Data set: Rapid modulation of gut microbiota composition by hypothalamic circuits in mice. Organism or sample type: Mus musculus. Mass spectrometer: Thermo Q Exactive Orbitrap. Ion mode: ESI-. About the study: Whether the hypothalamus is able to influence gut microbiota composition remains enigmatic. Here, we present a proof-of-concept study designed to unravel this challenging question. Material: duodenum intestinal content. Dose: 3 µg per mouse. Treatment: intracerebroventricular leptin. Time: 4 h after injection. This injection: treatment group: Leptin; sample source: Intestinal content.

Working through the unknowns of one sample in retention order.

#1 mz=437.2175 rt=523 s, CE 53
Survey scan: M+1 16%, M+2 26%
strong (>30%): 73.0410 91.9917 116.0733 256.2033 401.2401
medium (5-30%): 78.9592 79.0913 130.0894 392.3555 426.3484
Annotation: Ion C18H34ClN4O6-, likely [M+Cl]- of C18H34N4O6; structure open. Estimated probability 0.73.
Peak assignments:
  73.0410: C2H5N2O-
  78.9592: CClO2-
  91.9917: C2H3ClNO-
  256.2033: C13H26N3O2- loss of C5H8ClNO4
  401.2401: C18H33N4O6- loss of HCl
Candidates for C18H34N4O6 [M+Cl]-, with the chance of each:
  CCC(C)C(NC(=O)C(C)NC(=O)C(N)C(C)O)C(=O)NC(C(=O)O)C(C)C (in silico): 7%
  CC(C)CC(NC(=O)C(C)NC(=O)C(N)C(C)O)C(=O)NC(C(=O)O)C(C)C (in silico): 6%
  other: 87%

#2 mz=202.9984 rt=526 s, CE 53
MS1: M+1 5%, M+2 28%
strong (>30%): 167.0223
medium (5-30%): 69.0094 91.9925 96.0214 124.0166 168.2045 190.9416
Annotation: Neutral losses: HCl to 167.0223. Low-mass fragments fit 69.0094 C2HN2O-.

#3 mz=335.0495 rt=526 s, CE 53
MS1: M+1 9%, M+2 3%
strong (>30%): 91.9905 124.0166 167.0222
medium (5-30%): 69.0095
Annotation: Best ion formula, uncertain: C10H7N8O6-. Another ion of the same compound would help confirm this. Estimated probability 0.89.
Peak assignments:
  69.0095: C2HN2O-

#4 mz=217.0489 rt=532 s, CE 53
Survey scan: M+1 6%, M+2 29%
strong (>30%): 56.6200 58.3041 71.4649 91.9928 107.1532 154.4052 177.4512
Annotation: Best ion formula, uncertain: C6H14ClO6-. A better scan would help confirm this. Some main peaks are unassigned, so the spectrum may be mixed.

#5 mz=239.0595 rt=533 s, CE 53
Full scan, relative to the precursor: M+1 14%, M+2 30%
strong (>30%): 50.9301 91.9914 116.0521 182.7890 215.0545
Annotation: Best ion formula, uncertain: C11H12ClN2O2-. Another ion of the same compound would help confirm this. Some main peaks are unassigned, so the spectrum may be mixed.

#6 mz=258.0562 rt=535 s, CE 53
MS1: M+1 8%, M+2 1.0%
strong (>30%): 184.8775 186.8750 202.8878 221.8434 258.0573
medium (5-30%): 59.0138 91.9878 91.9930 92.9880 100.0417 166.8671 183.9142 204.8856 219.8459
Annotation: Likely inorganic or metal-containing ion. Estimated probability 0.80.

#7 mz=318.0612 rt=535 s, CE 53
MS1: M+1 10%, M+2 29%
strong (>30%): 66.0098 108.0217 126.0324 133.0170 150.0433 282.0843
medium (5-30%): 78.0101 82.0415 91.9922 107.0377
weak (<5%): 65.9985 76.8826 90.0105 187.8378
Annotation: [M+Cl]- of C10H13N5O5, probably Guanosine, Nc1nc2c(ncn2C2OC(CO)C(O)C2O)c(=O)[nH]1. Estimated probability 0.84.
Peak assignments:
  65.9985: C3NO-
  78.0101: C3N3-
  82.0415: C3H4N3-
  107.0377: C3H8ClN2-
  108.0217: C3H7ClNO-
  126.0324: C3H9ClNO2- loss of C7H4N4O3
  133.0170: C4H6ClN2O- loss of C6H7N3O4
  282.0843: C10H12N5O5- loss of HCl
Candidates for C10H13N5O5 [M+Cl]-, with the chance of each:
  Guanosine, Nc1nc2c(ncn2C2OC(CO)C(O)C2O)c(=O)[nH]1: 84%
  7-beta-Ribofuranosylguanine, Nc1nc2ncn(C3OC(CO)C(O)C3O)c2c(=O)[nH]1: 3%
  other: 13%

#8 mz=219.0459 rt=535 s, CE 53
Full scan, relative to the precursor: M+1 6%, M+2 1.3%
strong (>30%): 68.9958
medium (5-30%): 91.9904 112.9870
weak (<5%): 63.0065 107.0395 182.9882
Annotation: Best ion formula, uncertain: C6H14ClO6-. What was isolated is the M+2 isotope of that ion.

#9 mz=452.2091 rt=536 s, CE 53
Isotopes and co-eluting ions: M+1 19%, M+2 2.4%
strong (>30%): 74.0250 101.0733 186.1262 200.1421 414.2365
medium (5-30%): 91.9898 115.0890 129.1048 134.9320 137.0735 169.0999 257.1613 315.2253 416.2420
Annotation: Ion C18H33ClN5O6-, likely [M+Cl]- of C18H33N5O6; structure open. What was isolated is the M+2 isotope of that ion. Estimated probability 0.71.

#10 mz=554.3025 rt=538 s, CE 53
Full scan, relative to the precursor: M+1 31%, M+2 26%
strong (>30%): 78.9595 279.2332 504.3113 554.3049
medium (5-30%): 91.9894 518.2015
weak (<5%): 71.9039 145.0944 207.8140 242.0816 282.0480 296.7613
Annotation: A weak lead: LPC 18:2, C26H50NO7P, [M+Cl]-. A better scan would help confirm this. Estimated probability 0.66.
Peak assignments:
  279.2332: C18H31O2-
  554.3049: C26H50ClNO7P- (precursor)

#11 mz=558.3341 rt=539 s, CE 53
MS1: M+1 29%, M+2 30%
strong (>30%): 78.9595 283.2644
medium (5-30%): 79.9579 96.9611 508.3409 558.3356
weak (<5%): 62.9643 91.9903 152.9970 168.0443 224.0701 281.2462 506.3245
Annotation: A weak lead: LPC 18:0, C26H54NO7P, [M+Cl]-. Estimated probability 0.60.
Peak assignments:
  283.2644: C18H35O2-
  558.3356: C26H54ClNO7P- (precursor)

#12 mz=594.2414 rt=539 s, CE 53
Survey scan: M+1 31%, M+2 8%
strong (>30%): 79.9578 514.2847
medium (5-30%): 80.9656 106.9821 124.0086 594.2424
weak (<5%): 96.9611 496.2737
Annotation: Ion C26H44NO10S2-, likely [M-H]- of C26H45NO10S2; structure open. Estimated probability 0.86.
Peak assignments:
  80.9656: HO3S-
  514.2847: C26H44NO7S- loss of SO3
  594.2424: C26H44NO10S2- (precursor)
Candidates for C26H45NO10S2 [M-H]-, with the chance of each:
  CC(CCC(=O)NCCS(=O)(=O)O)C1CCC2C3C(OS(=O)(=O)O)CC4CC(O)CCC4(C)C3CC(O)C12C: 13%
  CC(CCC(=O)NCCS(=O)(=O)O)C1CCC2C3C(OS(=O)(=O)O)C(O)C4CC(O)CCC4(C)C3CCC12C: 11%
  3-Sulfocholyltaurine, CC(CCC(=O)NCCS(=O)(=O)O)C1CCC2C3C(O)CC4CC(OS(=O)(=O)O)CCC4(C)C3CC(O)C12C: 10%
  other: 66%

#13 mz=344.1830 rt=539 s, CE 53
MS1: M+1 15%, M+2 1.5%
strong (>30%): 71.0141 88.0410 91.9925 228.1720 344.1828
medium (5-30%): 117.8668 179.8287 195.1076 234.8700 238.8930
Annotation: The ion is C15H26N3O6-. A better scan would help confirm this.

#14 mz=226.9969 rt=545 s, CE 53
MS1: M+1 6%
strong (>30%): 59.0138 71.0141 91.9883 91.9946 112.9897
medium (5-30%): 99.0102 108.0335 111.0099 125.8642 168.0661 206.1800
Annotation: Reads as magnesium adduct ion (MgC8H8O4Cl-). Estimated probability 0.55.

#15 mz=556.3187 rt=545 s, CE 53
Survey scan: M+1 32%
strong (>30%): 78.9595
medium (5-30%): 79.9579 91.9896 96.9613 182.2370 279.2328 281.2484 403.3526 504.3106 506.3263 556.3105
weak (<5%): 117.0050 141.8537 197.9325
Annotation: Candidate ion formulas, none certain: C25H52NO8P2- (score 0.23, explains 60%).
